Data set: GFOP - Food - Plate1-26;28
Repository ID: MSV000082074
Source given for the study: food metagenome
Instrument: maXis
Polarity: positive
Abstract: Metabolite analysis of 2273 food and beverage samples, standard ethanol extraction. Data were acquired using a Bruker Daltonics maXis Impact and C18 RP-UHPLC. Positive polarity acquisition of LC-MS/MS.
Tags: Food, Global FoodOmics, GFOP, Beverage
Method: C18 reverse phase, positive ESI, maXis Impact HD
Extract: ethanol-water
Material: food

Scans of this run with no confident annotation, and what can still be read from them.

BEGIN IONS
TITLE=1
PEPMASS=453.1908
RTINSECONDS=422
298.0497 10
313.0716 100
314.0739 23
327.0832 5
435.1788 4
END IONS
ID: No annotation.

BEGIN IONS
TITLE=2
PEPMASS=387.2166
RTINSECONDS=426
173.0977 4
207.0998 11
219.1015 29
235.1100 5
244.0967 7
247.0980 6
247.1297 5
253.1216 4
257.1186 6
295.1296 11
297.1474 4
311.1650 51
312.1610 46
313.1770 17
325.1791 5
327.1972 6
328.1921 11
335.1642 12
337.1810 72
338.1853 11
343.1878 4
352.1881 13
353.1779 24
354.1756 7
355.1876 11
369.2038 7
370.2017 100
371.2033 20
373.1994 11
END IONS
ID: C23H31O5+; most likely C23H30O5 as [M+H]+. No structure assigned.

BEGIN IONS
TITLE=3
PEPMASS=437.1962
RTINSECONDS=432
298.0469 4
313.0704 100 C17H13O6+
314.0741 19
315.0799 4
437.1966 28 C26H29O6+ precursor
END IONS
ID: Best ion formula, uncertain: C26H29O6+. Likely class: Flavonoids. Estimated probability 0.76.

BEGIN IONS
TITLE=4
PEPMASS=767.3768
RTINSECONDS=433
257.1166 6 C16H17O3+
275.1266 10 C16H19O4+
297.1090 56 C16H18NaO4+
298.1101 7
339.1954 5 C22H27O3+
341.2168 5 C15H33O8+
355.1858 7
357.2060 9 C22H29O4+
361.1723 5
373.2010 11 C22H29O5+
377.1699 28
378.1762 18
379.1862 55 C22H28NaO4+
380.1896 9
395.1823 100 C22H28NaO5+
396.1873 22
397.2003 23 C24H29O5+
398.2027 8
413.2022 4
END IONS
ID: Best ion formula, uncertain: C44H56NaO10+. Another ion of the same compound would help confirm this. Estimated probability 0.52.

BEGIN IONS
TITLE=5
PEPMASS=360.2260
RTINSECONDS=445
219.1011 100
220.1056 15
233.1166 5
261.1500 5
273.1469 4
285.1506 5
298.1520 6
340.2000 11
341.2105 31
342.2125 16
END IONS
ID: Tentatively Cannabidiolic acid, C=C(C)C1CCC(C)=CC1c1c(O)cc(CCCCC)c(C(=O)O)c1O or a related isomer (C22H30O4, [M+H]+). The selected precursor is its M+1 isotope peak. Estimated probability 0.58.

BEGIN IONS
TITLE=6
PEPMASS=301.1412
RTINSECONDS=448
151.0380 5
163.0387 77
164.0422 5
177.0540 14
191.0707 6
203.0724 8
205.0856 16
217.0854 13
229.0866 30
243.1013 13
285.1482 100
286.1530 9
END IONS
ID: Best ion formula, uncertain: C16H22NaO4+.

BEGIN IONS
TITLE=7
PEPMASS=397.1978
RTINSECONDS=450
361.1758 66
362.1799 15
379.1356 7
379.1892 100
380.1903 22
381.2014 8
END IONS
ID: Precursor loses 2 H2O to 361.1758. Ranked ion formulas (unconfirmed): C17H34O8P+ (score 0.61, explains 51%); C22H30NaO5+ (score 0.35, explains 55%). The first would be C17H33O8P as [M+H]+. Under C17H34O8P+: assigned ions: 379.1892 C17H32O7P+, 361.1758 C17H30O6P+.

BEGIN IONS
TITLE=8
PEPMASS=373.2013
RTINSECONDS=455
105.0687 6
137.0221 7
163.0363 6
175.0741 6
175.1085 6
207.0996 13
215.0700 6 C13H11O3+
219.1033 86
227.1057 8 C15H15O2+
233.1163 15 C14H17O3+
245.1184 8
254.0912 6
255.0964 6
257.1156 15
271.1315 12 C17H19O3+
281.1159 8
285.1490 33 C18H21O3+ loss of C4H8O2
286.1531 11
297.1130 8
297.1478 46 C19H21O3+ loss of C3H8O2
311.1683 13
313.1427 28 C19H21O4+ loss of C3H8O
313.1786 43 C20H25O3+ loss of C2H4O2
327.1939 51 C21H27O3+ loss of CH2O2
328.2032 17 C21H28O3+•
337.1813 44
338.1831 8
339.1970 71
340.1992 10
341.2160 12
353.1725 8
355.1911 100 C22H27O4+ loss of H2O
356.1931 25
357.2029 41
358.2071 6
373.2044 6 C22H29O5+ precursor
END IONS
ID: C22H29O5+; most likely C22H28O5 as [M+H]+. No structure assigned. A better scan would help confirm this. Estimated probability 0.75.
Structure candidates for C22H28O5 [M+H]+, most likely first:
Dihydrocostatolide, CCCc1cc(=O)oc2c3c(c4c(c12)OC(C)(C)CC4)OC(C)C(C)C3O (20%)
CCCOc1cc(O)c2c(c1)C=CCCCC(=O)C=CC(C)C(C)OC2=O (4%)
other (76%)

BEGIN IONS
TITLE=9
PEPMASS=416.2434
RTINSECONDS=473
207.1017 9 C12H15O3+
219.1019 9 C13H15O3+
233.1179 7 C14H17O3+
257.1185 5
287.1647 5 C18H23O3+
297.1471 4 C19H21O3+
299.1633 12 C19H23O3+
339.1960 69 C22H27O3+ loss of C2H7NO2
340.1996 17
357.2065 100 C22H29O4+ loss of C2H5NO
358.2094 26
END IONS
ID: C24H34NO5+; most likely C24H30O5 as [M+NH4]+. No structure assigned. Estimated probability 0.78.

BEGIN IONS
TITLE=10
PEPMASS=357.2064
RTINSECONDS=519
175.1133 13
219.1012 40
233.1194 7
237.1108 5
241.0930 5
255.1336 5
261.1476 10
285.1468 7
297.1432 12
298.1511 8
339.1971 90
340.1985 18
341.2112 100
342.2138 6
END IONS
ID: Composition C22H29O4+; not identified further.

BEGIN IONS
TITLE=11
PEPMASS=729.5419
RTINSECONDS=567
81.0700 5 C6H9+
95.0865 6
123.1171 7 C9H15+
148.9975 4
183.0418 12 C5H12O5P+
263.2360 9 C18H31O+
267.2719 5
337.2709 7
341.2094 6
341.3020 13
600.4997 8
601.5221 17
602.5253 9
603.5326 100 C39H71O4+
604.5375 52
605.5519 4 C39H73O4+
END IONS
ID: Tentatively CCCCCC=CCC=CCCCCCCCC(=O)OC(COC(=O)CCCCCCCCCCCCCCCCC)COP(=O)(O)OCC or a related isomer (C41H77O8P, [M+H]+). Estimated probability 0.63.
Structure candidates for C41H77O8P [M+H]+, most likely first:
CCCCCC=CCC=CCCCCCCCC(=O)OC(COC(=O)CCCCCCCCCCCCCCCCC)COP(=O)(O)OCC (63%)
other (37%)

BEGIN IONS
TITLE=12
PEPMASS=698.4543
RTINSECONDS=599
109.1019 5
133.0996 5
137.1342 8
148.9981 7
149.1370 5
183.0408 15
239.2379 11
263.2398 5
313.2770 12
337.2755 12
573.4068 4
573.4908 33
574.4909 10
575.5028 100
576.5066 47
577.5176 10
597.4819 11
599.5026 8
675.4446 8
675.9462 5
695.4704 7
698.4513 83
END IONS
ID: Best ion formula, uncertain: C41H65NO6P+. Another ion of the same compound would help confirm this.

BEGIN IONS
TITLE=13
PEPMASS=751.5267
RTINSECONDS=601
109.1009 5 C8H13+
148.9973 100 C2H7NaO4P+
149.9988 5
167.0036 4
363.1959 4
365.2097 6
467.2518 12 C23H41NaO6P+
577.5173 22
578.5299 11
600.5043 5
601.5278 4
603.5342 27
604.5425 14 C39H72O4+•
605.5396 6
622.4983 7
623.4982 12
624.5005 5
625.5205 52
626.5206 23
627.5291 5 C39H72NaO4+
629.5479 11 C39H74NaO4+
748.4883 8
749.5132 18
751.5255 83 C41H77NaO8P+ precursor
END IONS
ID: C41H77NaO8P+; most likely C41H77O8P as [M+Na]+. No structure assigned. Likely class: Glycerophospholipids. Estimated probability 0.97.
Structure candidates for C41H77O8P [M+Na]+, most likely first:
CCCCCCCCC=CCCCCCCCC(=O)OCC(COP(=O)(O)OCC)OC(=O)CCCCCCCC=CCCCCCCCC (30%)
CCCCCCCCC=CCCCCCCCC(=O)OCC(COP(=O)(OC)OC)OC(=O)CCCCCCCC=CCCCCCCCC (7%)
other (63%)

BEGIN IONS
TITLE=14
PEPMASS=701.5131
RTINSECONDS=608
95.0855 9 C7H11+
97.1024 4
109.0996 5
123.1145 5
183.0415 12 C5H12O5P+
239.2357 9 C16H31O+
263.2404 5
313.2741 12 C19H37O3+
314.2813 5
337.2731 6 C21H37O3+
573.4877 29 C37H65O4+
574.4877 12
575.5027 100 C37H67O4+
576.5066 45
577.5134 19
578.5250 6
603.5304 5
698.4564 11
698.9509 10
END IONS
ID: Tentatively 1-palmitoyl-2-linoleoyl-glycero-3-phosphoethanol, CCCCCC=CCC=CCCCCCCCC(=O)OC(COC(=O)CCCCCCCCCCCCCCC)COP(=O)(O)OCC or a related isomer (C39H73O8P, [M+H]+). Estimated probability 0.55.
Structure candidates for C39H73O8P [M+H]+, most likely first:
1-palmitoyl-2-linoleoyl-glycero-3-phosphoethanol, CCCCCC=CCC=CCCCCCCCC(=O)OC(COC(=O)CCCCCCCCCCCCCCC)COP(=O)(O)OCC (55%)
CCCCCC=CCC=CCCCCCCCC(=O)OCC(COP(=O)(O)OCC)OC(=O)CCCCCCCCCCCCCCC (13%)
CCCCCC=CCC=CCCCCCCCC(=O)OC(COC(=O)C(C)CCCCCCCCCCCCC)COP(=O)(O)OCC (3%)
other (29%)

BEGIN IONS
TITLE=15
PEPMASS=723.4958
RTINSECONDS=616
109.0997 6
121.1009 5 C9H13+
123.1161 5 C9H15+
135.1165 4 C10H15+
137.1321 6 C10H17+
148.9971 100 C2H7NaO4P+
167.0080 6 C2H9NaO5P+
183.0423 7
239.2380 6
261.2163 7
263.2393 8
337.2759 11
443.2526 7 C21H41NaO6P+
465.2469 5
467.2557 13
551.5118 10
552.5131 5
573.4850 9
574.4855 4
575.5042 33 C37H67O4+
576.5057 8
577.5121 16
578.5179 4
595.4711 31
596.4835 8
597.4863 55
598.4854 22
599.5027 50 C37H68NaO4+
600.5053 21
601.5176 14 C37H70NaO4+
603.5444 20
721.4718 19
723.4920 61 C39H73NaO8P+ precursor
END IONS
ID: Tentatively CCCCCC=CCC=CCCCCCCCC(=O)OCC(COP(=O)(O)OCC)OC(=O)CCCCCCCCCCCCCCC or a related isomer (C39H73O8P, [M+Na]+). Another ion of the same compound would help confirm this. Estimated probability 0.50.

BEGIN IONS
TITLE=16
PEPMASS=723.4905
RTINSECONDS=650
148.9965 51 C2H7NaO4P+
337.1831 6
341.2110 100 C22H29O3+
342.2170 22
385.2206 6
575.4974 11
576.5029 4
577.5173 5
595.4745 7
596.4730 5
597.4863 21
598.4897 7
599.5012 18 C37H68NaO4+
601.5135 5 C37H70NaO4+
603.5330 8 C37H72NaO4+
721.4833 12
723.4928 23 C39H73NaO8P+ precursor
END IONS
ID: Best ion formula, uncertain: C39H73NaO8P+. Another ion of the same compound would help confirm this. Estimated probability 0.54.
